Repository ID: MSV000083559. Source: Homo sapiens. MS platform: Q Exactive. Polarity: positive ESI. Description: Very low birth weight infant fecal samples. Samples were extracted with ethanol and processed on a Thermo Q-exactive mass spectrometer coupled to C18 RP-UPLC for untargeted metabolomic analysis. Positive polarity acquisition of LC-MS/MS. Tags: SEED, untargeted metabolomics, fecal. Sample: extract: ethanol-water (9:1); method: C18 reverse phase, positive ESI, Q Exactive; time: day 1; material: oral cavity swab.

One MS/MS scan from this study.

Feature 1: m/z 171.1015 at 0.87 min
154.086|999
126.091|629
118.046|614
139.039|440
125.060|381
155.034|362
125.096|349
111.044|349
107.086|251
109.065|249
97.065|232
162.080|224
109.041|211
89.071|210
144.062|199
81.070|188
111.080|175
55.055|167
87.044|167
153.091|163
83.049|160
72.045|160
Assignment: Ion C9H15O3+, likely [M+H]+ of C9H14O3; structure open.
